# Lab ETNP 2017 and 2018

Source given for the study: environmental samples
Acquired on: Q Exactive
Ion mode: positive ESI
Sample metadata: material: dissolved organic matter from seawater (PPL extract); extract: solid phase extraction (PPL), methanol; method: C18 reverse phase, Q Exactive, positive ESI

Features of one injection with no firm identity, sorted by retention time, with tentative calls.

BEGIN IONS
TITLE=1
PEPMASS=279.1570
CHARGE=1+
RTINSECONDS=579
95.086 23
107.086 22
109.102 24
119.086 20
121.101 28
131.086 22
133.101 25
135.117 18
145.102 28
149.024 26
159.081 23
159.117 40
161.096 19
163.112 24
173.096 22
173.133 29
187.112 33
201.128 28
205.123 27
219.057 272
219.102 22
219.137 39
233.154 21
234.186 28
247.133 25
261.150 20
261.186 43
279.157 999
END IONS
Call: The ion is C14H24NaO4+. Another ion of the same compound would help confirm this.

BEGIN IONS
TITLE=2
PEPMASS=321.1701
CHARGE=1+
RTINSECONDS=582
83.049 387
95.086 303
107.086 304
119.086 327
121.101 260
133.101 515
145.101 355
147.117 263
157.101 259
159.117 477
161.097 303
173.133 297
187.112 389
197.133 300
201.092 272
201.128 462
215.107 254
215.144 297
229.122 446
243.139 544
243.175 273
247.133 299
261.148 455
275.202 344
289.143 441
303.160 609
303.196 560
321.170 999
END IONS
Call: Ion C18H25O5+, likely [M+H]+ of C18H24O5; structure open.
Peak assignments: 83.049 C5H7O+; 95.086 C7H11+; 107.086 C8H11+; 119.086 C9H11+; 121.101 C9H13+; 133.101 C10H13+; 145.101 C11H13+; 147.117 C11H15+; 157.101 C12H13+; 159.117 C12H15+; 161.097 C11H13O+; 173.133 C13H17+; 187.112 C13H15O+; 197.133 C15H17+; 201.092 C13H13O2+; 201.128 C14H17O+; 215.107 C14H15O2+; 215.144 C15H19O+; 229.122 C15H17O2+ (loss of C3H8O3); 243.139 C16H19O2+ (loss of C2H6O3); 243.175 C17H23O+ (loss of CH2O4); 247.133 C15H19O3+ (loss of C3H6O2); 261.148 C16H21O3+ (loss of C2H4O2); 289.143 C17H21O4+ (loss of CH4O); 303.160 C18H23O4+ (loss of H2O); 321.170 C18H25O5+ precursor

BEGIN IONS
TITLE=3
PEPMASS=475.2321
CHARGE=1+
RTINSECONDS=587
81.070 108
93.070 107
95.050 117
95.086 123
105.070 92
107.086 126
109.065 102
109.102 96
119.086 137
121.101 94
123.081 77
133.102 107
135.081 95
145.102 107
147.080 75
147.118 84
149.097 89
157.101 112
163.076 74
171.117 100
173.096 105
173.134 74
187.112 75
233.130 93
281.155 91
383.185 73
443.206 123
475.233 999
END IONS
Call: Ion formula probably C26H35O8+.
Peak assignments: 81.070 C6H9+; 93.070 C7H9+; 95.050 C6H7O+; 95.086 C7H11+; 105.070 C8H9+; 107.086 C8H11+; 109.065 C7H9O+; 109.102 C8H13+; 119.086 C9H11+; 121.101 C9H13+; 123.081 C8H11O+; 133.102 C10H13+; 135.081 C9H11O+; 145.102 C11H13+; 147.080 C10H11O+; 147.118 C11H15+; 149.097 C10H13O+; 157.101 C12H13+; 163.076 C10H11O2+; 171.117 C13H15+; 173.096 C12H13O+; 173.134 C13H17+; 187.112 C13H15O+; 383.185 C23H27O5+ (loss of C3H8O3); 443.206 C25H31O7+ (loss of CH4O); 475.233 C26H35O8+ precursor

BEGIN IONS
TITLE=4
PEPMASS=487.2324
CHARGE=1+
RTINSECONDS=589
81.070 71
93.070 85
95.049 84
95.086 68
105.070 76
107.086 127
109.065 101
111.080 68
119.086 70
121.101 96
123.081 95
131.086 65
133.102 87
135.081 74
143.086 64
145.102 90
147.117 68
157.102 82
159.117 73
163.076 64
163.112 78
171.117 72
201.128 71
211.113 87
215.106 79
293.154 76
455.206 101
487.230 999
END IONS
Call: Ion formula probably C25H36NaO8+. Another ion of the same compound would help confirm this.
Peak assignments: 81.070 C6H9+; 93.070 C7H9+; 95.049 C6H7O+; 95.086 C7H11+; 105.070 C8H9+; 107.086 C8H11+; 109.065 C7H9O+; 111.080 C7H11O+; 119.086 C9H11+; 121.101 C9H13+; 123.081 C8H11O+; 131.086 C10H11+; 133.102 C10H13+; 135.081 C9H11O+; 143.086 C11H11+; 145.102 C11H13+; 147.117 C11H15+; 157.102 C12H13+; 159.117 C12H15+; 163.076 C10H11O2+; 163.112 C11H15O+; 171.117 C13H15+; 201.128 C14H17O+; 211.113 C15H15O+; 215.106 C14H15O2+; 455.206 C24H32NaO7+ (loss of CH4O); 487.230 C25H36NaO8+ precursor

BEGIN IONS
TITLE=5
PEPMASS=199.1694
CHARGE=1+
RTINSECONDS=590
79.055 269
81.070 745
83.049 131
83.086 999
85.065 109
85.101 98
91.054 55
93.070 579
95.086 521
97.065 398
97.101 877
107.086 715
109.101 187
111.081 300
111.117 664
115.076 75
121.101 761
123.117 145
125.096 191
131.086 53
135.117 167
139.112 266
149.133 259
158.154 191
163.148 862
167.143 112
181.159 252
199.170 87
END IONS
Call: Tentatively 5-Dodecanolide, CCCCCCCC1CCCC(=O)O1 (C12H22O2, [M+H]+). Likely class: Lactones.
Peak assignments: 79.055 C6H7+; 81.070 C6H9+; 83.049 C5H7O+; 83.086 C6H11+; 85.065 C5H9O+; 85.101 C6H13+; 91.054 C7H7+; 93.070 C7H9+; 95.086 C7H11+; 97.065 C6H9O+; 97.101 C7H13+; 107.086 C8H11+ (loss of C4H12O2); 109.101 C8H13+ (loss of C4H10O2); 111.081 C7H11O+ (loss of C5H12O); 111.117 C8H15+ (loss of C4H8O2); 115.076 C6H11O2+ (loss of C6H12); 121.101 C9H13+ (loss of C3H10O2); 123.117 C9H15+ (loss of C3H8O2); 125.096 C8H13O+ (loss of C4H10O); 135.117 C10H15+ (loss of C2H8O2); 139.112 C9H15O+ (loss of C3H8O); 149.133 C11H17+ (loss of CH6O2); 163.148 C12H19+ (loss of 2 H2O); 167.143 C11H19O+ (loss of CH4O); 181.159 C12H21O+ (loss of H2O); 199.170 C12H23O2+ precursor
Possible structures for C12H22O2 [M+H]+ (probability): 0.68 5-Dodecanolide, CCCCCCCC1CCCC(=O)O1; 0.05 gamma-Dodecalactone, CCCCCCCCC1CCC(=O)O1; 0.05 7-Hexyloxepan-2-one, CCCCCCC1CCCCC(=O)O1; 0.22 something else

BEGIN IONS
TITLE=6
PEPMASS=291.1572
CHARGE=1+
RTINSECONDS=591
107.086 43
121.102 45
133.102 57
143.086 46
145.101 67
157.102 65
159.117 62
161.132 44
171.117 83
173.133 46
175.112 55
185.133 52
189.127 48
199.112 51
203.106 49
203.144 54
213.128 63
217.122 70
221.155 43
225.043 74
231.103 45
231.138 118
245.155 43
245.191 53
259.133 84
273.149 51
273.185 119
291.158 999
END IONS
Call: The ion is C15H24NaO4+. Another ion of the same compound would help confirm this.
Peak assignments: 107.086 C8H11+; 121.102 C9H13+; 133.102 C10H13+; 143.086 C11H11+; 145.101 C11H13+; 157.102 C12H13+; 159.117 C12H15+; 161.132 C12H17+; 171.117 C13H15+; 173.133 C13H17+; 175.112 C12H15O+; 185.133 C14H17+; 189.127 C13H17O+; 199.112 C14H15O+ (loss of CH9NaO3); 203.106 C13H15O2+ (loss of C2H9NaO2); 203.144 C14H19O+ (loss of CH5NaO3); 213.128 C15H17O+ (loss of H7NaO3); 217.122 C14H17O2+ (loss of CH7NaO2); 221.155 C14H21O2+ (loss of CH3NaO2); 231.138 C15H19O2+ (loss of H5NaO2); 291.158 C15H24NaO4+ precursor

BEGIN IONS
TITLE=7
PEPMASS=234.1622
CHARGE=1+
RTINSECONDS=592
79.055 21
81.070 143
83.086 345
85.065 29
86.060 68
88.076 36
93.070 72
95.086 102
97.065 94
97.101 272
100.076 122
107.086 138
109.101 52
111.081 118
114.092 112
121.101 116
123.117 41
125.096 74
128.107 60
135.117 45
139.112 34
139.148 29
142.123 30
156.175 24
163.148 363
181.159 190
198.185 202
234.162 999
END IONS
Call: Ion formula probably C12H25ClNO+.
Peak assignments: 79.055 C6H7+; 81.070 C6H9+; 83.086 C6H11+; 85.065 C5H9O+; 86.060 C4H8NO+; 88.076 C4H10NO+; 93.070 C7H9+; 95.086 C7H11+; 97.065 C6H9O+; 97.101 C7H13+; 100.076 C5H10NO+; 107.086 C8H11+; 109.101 C8H13+; 111.081 C7H11O+; 114.092 C6H12NO+; 121.101 C9H13+; 123.117 C9H15+; 125.096 C8H13O+; 128.107 C7H14NO+; 139.148 C10H19+ (loss of C2H6ClNO); 142.123 C8H16NO+ (loss of C4H9Cl); 156.175 C10H22N+ (loss of C2H3ClO); 198.185 C12H24NO+ (loss of HCl); 234.162 C12H25ClNO+ precursor

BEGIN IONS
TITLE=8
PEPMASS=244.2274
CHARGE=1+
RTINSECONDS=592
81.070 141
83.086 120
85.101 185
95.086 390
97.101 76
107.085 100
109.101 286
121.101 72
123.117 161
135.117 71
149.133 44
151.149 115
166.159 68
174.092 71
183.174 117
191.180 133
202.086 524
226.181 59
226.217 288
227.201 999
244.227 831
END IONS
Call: Tentatively the lipid NAE 12:0 (C14H29NO2, [M+H]+).
Peak assignments: 81.070 C6H9+; 83.086 C6H11+; 85.101 C6H13+; 95.086 C7H11+; 97.101 C7H13+; 107.085 C8H11+; 109.101 C8H13+; 121.101 C9H13+; 123.117 C9H15+; 149.133 C11H17+ (loss of C3H13NO2); 151.149 C11H19+ (loss of C3H11NO2); 166.159 C11H20N+ (loss of C3H10O2); 183.174 C12H23O+ (loss of C2H7NO); 191.180 C14H23+ (loss of 2 H2O + NH3); 226.217 C14H28NO+ (loss of H2O); 227.201 C14H27O2+ (loss of NH3); 244.227 C14H30NO2+ precursor

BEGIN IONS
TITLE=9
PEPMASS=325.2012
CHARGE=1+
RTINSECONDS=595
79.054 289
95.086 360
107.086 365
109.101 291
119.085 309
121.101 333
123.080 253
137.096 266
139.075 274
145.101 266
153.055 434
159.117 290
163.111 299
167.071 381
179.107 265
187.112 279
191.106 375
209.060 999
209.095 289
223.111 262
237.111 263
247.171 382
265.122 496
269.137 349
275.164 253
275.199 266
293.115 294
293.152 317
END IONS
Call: Ion formula probably C18H29O5+.
Peak assignments: 79.054 C6H7+; 95.086 C7H11+; 107.086 C8H11+; 109.101 C8H13+; 119.085 C9H11+; 121.101 C9H13+; 123.080 C8H11O+; 137.096 C9H13O+; 139.075 C8H11O2+; 145.101 C11H13+; 153.055 C8H9O3+; 159.117 C12H15+; 163.111 C11H15O+; 167.071 C9H11O3+; 179.107 C11H15O2+; 191.106 C12H15O2+; 223.111 C16H15O+; 247.171 C16H23O2+ (loss of C2H6O3); 275.164 C17H23O3+ (loss of CH6O2)

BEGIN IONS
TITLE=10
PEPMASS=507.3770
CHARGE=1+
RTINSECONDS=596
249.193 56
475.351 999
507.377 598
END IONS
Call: Ion C27H52N2NaO5+, likely [M+Na]+ of C27H52N2O5; structure open.
Peak assignments: 249.193 C13H26N2NaO+; 475.351 C26H48N2NaO4+ (loss of CH4O); 507.377 C27H52N2NaO5+ precursor

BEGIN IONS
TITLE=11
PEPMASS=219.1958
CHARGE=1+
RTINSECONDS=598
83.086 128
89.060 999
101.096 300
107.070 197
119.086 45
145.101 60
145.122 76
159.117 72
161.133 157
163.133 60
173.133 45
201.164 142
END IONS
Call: [M+H]+ of C12H26O3; a weak lead is 1-[2-(2-butoxyethoxy)ethoxy]butane, CCCCOCCOCCOCCCC or something close to it.
Peak assignments: 83.086 C6H11+; 101.096 C6H13O+; 107.070 C4H11O3+; 145.122 C8H17O2+ (loss of C4H10O); 163.133 C8H19O3+ (loss of C4H8)

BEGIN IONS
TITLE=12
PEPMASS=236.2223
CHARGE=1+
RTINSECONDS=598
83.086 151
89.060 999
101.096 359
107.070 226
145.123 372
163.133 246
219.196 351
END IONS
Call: Likely 1-[2-(2-butoxyethoxy)ethoxy]butane, CCCCOCCOCCOCCCC (C12H26O3, [M+NH4]+). Likely class: Organooxygen compounds.
Peak assignments: 83.086 C6H11+; 101.096 C6H13O+; 107.070 C4H11O3+; 163.133 C8H19O3+ (loss of C4H11N); 219.196 C12H27O3+ (loss of NH3)
Possible structures for C12H26O3 [M+NH4]+ (probability): 0.80 1-[2-(2-butoxyethoxy)ethoxy]butane, CCCCOCCOCCOCCCC; 0.20 something else

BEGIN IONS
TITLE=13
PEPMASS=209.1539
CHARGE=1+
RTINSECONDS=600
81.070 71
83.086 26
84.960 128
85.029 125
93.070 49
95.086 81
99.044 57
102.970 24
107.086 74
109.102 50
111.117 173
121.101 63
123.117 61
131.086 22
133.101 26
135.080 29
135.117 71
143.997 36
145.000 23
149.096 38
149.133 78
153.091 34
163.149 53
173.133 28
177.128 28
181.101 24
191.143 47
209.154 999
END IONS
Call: The ion is C13H21O2+. A better scan would help confirm this.
Peak assignments: 81.070 C6H9+; 83.086 C6H11+; 85.029 C4H5O2+; 93.070 C7H9+; 95.086 C7H11+; 99.044 C5H7O2+; 107.086 C8H11+; 109.102 C8H13+; 111.117 C8H15+ (loss of C5H6O2); 121.101 C9H13+ (loss of C4H8O2); 123.117 C9H15+ (loss of C4H6O2); 131.086 C10H11+ (loss of C3H10O2); 133.101 C10H13+ (loss of C3H8O2); 135.080 C9H11O+ (loss of C4H10O); 135.117 C10H15+ (loss of C3H6O2); 149.096 C10H13O+ (loss of C3H8O); 149.133 C11H17+ (loss of C2H4O2); 153.091 C9H13O2+ (loss of C4H8); 163.149 C12H19+ (loss of CH2O2); 173.133 C13H17+ (loss of 2 H2O); 177.128 C12H17O+ (loss of CH4O); 191.143 C13H19O+ (loss of H2O); 209.154 C13H21O2+ precursor
Possible structures for C13H20O2 [M+H]+ (probability): 0.11 CC(=O)C=CC12OC1(C)CCCC2(C)C; 0.89 something else

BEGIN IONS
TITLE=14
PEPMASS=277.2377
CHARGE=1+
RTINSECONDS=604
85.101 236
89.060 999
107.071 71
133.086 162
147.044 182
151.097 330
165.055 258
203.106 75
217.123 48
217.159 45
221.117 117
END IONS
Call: Tentatively 2-[2-(2-nonoxyethoxy)ethoxy]ethanol, CCCCCCCCCOCCOCCOCCO (C15H32O4, [M+H]+).
Peak assignments: 85.101 C6H13+; 107.071 C4H11O3+; 151.097 C6H15O4+
Possible structures for C15H32O4 [M+H]+ (probability): 0.60 2-[2-(2-nonoxyethoxy)ethoxy]ethanol, CCCCCCCCCOCCOCCOCCO; 0.40 something else

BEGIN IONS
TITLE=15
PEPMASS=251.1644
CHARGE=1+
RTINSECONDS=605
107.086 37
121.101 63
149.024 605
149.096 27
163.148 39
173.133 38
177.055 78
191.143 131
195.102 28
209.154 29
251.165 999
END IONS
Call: Ion C15H23O3+, likely [M+H]+ of C15H22O3; structure open.

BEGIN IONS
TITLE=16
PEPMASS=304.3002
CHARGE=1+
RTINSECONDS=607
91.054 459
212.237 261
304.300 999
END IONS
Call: Benzododecinium, CCCCCCCCCCCC[N+](C)(C)Cc1ccccc1 or a close isomer (C21H38N, [M]+). Likely class: Benzene and substituted derivatives.
Peak assignments: 91.054 C7H7+; 212.237 C14H30N+ (loss of C7H8); 304.300 C21H38N+ precursor
Possible structures for C21H38N [M]+ (probability): 0.97 Benzododecinium, CCCCCCCCCCCC[N+](C)(C)Cc1ccccc1; 0.03 something else

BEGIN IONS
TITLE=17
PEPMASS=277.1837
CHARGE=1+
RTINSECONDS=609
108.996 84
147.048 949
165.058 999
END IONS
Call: Candidate ion formulas, none certain: C14H29O3S+ (83% of fragment height). Top candidate: [M+H]+ of C14H28O3S. If C14H29O3S+: peaks explained: 165.058 C6H13O3S+, 147.048 C6H11O2S+, 108.996 C2H5O3S+.

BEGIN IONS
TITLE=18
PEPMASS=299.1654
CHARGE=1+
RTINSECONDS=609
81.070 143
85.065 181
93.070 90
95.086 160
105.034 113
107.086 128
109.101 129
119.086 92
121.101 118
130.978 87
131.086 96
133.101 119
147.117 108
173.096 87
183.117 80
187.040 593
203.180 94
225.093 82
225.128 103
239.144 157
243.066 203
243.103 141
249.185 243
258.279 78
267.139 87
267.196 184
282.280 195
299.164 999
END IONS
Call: Ion formula probably C19H23O3+.
Peak assignments: 81.070 C6H9+; 85.065 C5H9O+; 93.070 C7H9+; 95.086 C7H11+; 105.034 C7H5O+; 107.086 C8H11+; 109.101 C8H13+; 119.086 C9H11+; 121.101 C9H13+; 131.086 C10H11+; 133.101 C10H13+; 147.117 C11H15+; 173.096 C12H13O+; 183.117 C14H15+; 187.040 C11H7O3+; 225.128 C16H17O+ (loss of C3H6O2); 239.144 C17H19O+ (loss of C2H4O2); 243.103 C15H15O3+ (loss of C4H8); 267.139 C18H19O2+ (loss of CH4O); 299.164 C19H23O3+ precursor

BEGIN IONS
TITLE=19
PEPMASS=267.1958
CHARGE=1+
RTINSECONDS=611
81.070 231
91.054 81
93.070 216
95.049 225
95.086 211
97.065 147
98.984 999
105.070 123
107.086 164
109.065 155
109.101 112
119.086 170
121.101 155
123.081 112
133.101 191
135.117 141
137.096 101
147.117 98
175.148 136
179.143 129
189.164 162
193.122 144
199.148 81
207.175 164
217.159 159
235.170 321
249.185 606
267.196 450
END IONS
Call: The ion is C16H27O3+.
Peak assignments: 81.070 C6H9+; 91.054 C7H7+; 93.070 C7H9+; 95.049 C6H7O+; 95.086 C7H11+; 97.065 C6H9O+; 105.070 C8H9+; 107.086 C8H11+; 109.065 C7H9O+; 109.101 C8H13+; 119.086 C9H11+; 121.101 C9H13+; 123.081 C8H11O+; 133.101 C10H13+; 135.117 C10H15+; 137.096 C9H13O+; 147.117 C11H15+; 175.148 C13H19+ (loss of C3H8O3); 179.143 C12H19O+ (loss of C4H8O2); 189.164 C14H21+ (loss of C2H6O3); 193.122 C12H17O2+ (loss of C4H10O); 199.148 C15H19+ (loss of CH8O3); 207.175 C14H23O+ (loss of C2H4O2); 217.159 C15H21O+ (loss of CH6O2); 235.170 C15H23O2+ (loss of CH4O); 249.185 C16H25O2+ (loss of H2O); 267.196 C16H27O3+ precursor
